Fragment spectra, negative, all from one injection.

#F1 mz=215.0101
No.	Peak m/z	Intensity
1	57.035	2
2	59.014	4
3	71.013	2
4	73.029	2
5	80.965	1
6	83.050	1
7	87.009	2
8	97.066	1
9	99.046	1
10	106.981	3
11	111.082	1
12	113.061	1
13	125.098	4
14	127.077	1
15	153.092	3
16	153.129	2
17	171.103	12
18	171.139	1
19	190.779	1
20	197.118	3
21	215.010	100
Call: Fragments with one fitting formula: 87.009 C3H3O3-, 59.014 C2H3O2-, 57.035 C3H5O-. The spectrum may be mixed. tR 4.5 min. Energy setting: 28.

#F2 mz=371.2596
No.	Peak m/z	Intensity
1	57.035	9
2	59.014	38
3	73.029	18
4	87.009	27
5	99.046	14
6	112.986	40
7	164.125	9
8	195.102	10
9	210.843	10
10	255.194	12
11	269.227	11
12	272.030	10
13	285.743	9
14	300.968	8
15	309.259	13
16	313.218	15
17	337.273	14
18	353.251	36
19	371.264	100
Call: Tentative composition C24H35O3-. Estimated probability 0.75. The spectrum may be mixed. tR 4.5 min. Energy setting: 28.
Assigned peaks: 57.035 C3H5O- | 59.014 C2H3O2- | 73.029 C3H5O2- | 87.009 C3H3O3- | 99.046 C5H7O2- | 195.102 C11H15O3- | 269.227 C20H29- | 309.259 C23H33- (CH2O3 lost) | 313.218 C21H29O2- (C3H6O lost) | 371.264 C24H35O3- precursor

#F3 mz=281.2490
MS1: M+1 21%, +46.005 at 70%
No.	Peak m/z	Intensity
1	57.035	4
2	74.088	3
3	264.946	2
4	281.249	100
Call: Composition C18H33O2-; not identified further. tR 4.5 min. Energy setting: 28.

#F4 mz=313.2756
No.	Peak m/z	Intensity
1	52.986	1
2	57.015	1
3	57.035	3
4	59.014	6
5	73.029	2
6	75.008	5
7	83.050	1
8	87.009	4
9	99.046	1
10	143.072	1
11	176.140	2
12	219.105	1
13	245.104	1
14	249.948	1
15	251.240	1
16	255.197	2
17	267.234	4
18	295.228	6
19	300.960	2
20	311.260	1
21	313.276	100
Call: Tentative composition C19H37O3-. A better scan would help confirm this. Estimated probability 0.73. The spectrum may be mixed. tR 4.5 min. Energy setting: 28.
Assigned peaks: 57.035 C3H5O- | 59.014 C2H3O2- | 73.029 C3H5O2- | 75.008 C2H3O3- | 83.050 C5H7O- | 87.009 C3H3O3- | 99.046 C5H7O2- | 143.072 C7H11O3- | 255.197 C15H27O3- (C4H10 lost) | 267.234 C17H31O2- (C2H6O lost) | 313.276 C19H37O3- precursor

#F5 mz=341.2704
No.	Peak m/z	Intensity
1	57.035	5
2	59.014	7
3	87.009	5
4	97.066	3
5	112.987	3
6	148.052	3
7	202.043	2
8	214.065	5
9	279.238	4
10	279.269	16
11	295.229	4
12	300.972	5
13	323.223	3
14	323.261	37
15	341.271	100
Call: Likely formula C20H38O4 ([M-H]-, ion C20H37O4-). Estimated probability 0.89. The spectrum may be mixed. tR 4.6 min. Energy setting: 28.
Possible structures for C20H38O4 [M-H]- (probability): Eicosanedioic acid, O=C(O)CCCCCCCCCCCCCCCCCCC(=O)O 0.34 | 2,6,10,14-tetramethylhexadecanedioic acid, CC(CCCC(C)CCCC(C)C(=O)O)CCCC(C)CC(=O)O 0.07 | other 0.59
Assigned peaks: 57.035 C3H5O- | 59.014 C2H3O2- | 87.009 C3H3O3- | 97.066 C6H9O- | 279.269 C19H35O- (CH2O3 lost) | 295.229 C18H31O3- (C2H6O lost) | 323.261 C20H35O3- (H2O lost) | 341.271 C20H37O4- precursor

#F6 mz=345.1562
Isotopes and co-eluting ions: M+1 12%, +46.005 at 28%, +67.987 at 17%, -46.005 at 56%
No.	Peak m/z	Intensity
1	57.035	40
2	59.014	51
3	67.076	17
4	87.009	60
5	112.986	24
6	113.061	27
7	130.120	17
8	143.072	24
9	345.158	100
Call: Likely magnesium adduct ion: MgC15H28NO4Cl-. Estimated probability 0.52. tR 4.6 min. Energy setting: 28.

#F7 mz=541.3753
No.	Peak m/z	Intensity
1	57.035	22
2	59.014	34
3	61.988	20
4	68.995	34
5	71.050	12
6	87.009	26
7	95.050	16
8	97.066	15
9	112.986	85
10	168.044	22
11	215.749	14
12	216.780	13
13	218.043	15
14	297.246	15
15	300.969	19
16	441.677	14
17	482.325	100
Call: Fragments with one fitting formula: 97.066 C6H9O-, 95.050 C6H7O-, 87.009 C3H3O3-, 71.050 C4H7O-, 59.014 C2H3O2-, 57.035 C3H5O-. The spectrum may be mixed. tR 4.6 min. Energy setting: 28.

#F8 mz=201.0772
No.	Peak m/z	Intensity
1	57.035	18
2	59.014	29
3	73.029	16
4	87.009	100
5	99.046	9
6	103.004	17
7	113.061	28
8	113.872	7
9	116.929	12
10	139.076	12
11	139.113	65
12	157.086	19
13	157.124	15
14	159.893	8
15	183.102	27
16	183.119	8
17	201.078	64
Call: Tentative composition C9H13O5-. A better scan would help confirm this. Estimated probability 0.83. The spectrum may be mixed. tR 4.6 min. Energy setting: 28.
Assigned peaks: 57.035 C3H5O- | 59.014 C2H3O2- | 87.009 C3H3O3- | 99.046 C5H7O2- | 103.004 C3H3O4- (C6H10O lost) | 113.061 C6H9O2- (C3H4O3 lost) | 139.076 C8H11O2- (CH2O3 lost) | 157.086 C8H13O3- (CO2 lost) | 201.078 C9H13O5- precursor

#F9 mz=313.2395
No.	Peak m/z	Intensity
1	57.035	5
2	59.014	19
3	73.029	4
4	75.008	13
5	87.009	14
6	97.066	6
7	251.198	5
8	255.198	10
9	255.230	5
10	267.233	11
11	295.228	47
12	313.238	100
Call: Tentative composition C18H33O4-. Estimated probability 0.83. The spectrum may be mixed. tR 4.6 min. Energy setting: 28.
Assigned peaks: 57.035 C3H5O- | 59.014 C2H3O2- | 73.029 C3H5O2- | 75.008 C2H3O3- | 87.009 C3H3O3- | 97.066 C6H9O- | 255.198 C15H27O3- (C3H6O lost) | 267.233 C17H31O2- (CH2O2 lost) | 295.228 C18H31O3- (H2O lost) | 313.238 C18H33O4- precursor

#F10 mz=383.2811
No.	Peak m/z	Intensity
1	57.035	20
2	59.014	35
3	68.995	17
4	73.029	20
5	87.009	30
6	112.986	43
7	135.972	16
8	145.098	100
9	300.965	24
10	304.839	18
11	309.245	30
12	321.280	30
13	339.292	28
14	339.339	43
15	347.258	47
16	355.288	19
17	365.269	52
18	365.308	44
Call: Fragments with one fitting formula: 145.098 C6H13N2O2-, 87.009 C3H3O3-, 59.014 C2H3O2-, 57.035 C3H5O-. The spectrum may be mixed. tR 4.6 min. Energy setting: 28.

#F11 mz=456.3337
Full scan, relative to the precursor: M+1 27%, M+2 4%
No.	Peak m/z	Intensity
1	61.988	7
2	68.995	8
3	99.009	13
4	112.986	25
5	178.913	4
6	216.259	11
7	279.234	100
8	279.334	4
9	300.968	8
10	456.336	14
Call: Ranked ion formulas (unconfirmed): C25H46NO6- (score 0.68, explains 47%). Under C25H46NO6-: peaks explained: 279.234 C18H31O2-, 99.009 C4H3O3-. tR 4.7 min. Energy setting: 28.

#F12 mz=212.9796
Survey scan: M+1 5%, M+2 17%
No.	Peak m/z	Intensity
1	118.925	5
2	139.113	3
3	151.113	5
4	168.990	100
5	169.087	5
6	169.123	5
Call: Likely PFBA, O=C(O)C(F)(F)C(F)(F)C(F)(F)F or a close isomer (C4HF7O2, [M-H]-). Class: Alkyl halides. Estimated probability 0.85. tR 4.7 min. Energy setting: 28.
Possible structures for C4HF7O2 [M-H]- (probability): PFBA, O=C(O)C(F)(F)C(F)(F)C(F)(F)F 0.49 | other 0.51
Assigned peaks: 168.990 C3F7- (CO2 lost)

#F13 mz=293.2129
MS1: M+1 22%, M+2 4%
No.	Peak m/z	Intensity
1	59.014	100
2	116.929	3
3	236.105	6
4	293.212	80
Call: Likely formula C18H30O3 ([M-H]-, ion C18H29O3-). Estimated probability 0.84. tR 4.7 min. Energy setting: 28.
Assigned peaks: 59.014 C2H3O2- | 293.212 C18H29O3- precursor

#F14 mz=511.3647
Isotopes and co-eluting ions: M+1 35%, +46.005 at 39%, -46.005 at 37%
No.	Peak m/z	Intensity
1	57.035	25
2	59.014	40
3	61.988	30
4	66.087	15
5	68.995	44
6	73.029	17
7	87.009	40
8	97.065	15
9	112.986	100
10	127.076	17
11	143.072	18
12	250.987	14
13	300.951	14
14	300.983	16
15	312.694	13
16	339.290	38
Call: Fragments with one fitting formula: 143.072 C7H11O3-, 87.009 C3H3O3-, 59.014 C2H3O2-, 57.035 C3H5O-. tR 4.7 min. Energy setting: 28.

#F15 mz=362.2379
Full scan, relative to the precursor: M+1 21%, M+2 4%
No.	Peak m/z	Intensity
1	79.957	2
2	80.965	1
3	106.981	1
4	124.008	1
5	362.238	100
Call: Likely Tau-C16:0, CCCCCCCCCCCCCCCC(=O)NCCS(=O)(=O)O or a close isomer (C18H37NO4S, [M-H]-). Estimated probability 0.81. tR 4.7 min. Energy setting: 28.
Possible structures for C18H37NO4S [M-H]- (probability): Tau-C16:0, CCCCCCCCCCCCCCCC(=O)NCCS(=O)(=O)O 0.81 | other 0.19
Assigned peaks: 80.965 HO3S- | 106.981 C2H3O3S- | 124.008 C2H6NO3S- | 362.238 C18H36NO4S- precursor

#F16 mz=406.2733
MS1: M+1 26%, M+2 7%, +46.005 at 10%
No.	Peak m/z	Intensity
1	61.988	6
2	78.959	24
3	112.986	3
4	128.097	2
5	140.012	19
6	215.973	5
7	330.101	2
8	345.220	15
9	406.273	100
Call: Tentative composition C20H41NO5P-. Estimated probability 0.89. tR 4.7 min. Energy setting: 28.
Assigned peaks: 78.959 O3P- | 140.012 C2H7NO4P- | 345.220 C18H34O4P- (C2H7NO lost) | 406.273 C20H41NO5P- precursor

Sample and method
Sample origin: Mus musculus
Acquired on: Thermo Q Exactive HF hybrid Orbitrap
This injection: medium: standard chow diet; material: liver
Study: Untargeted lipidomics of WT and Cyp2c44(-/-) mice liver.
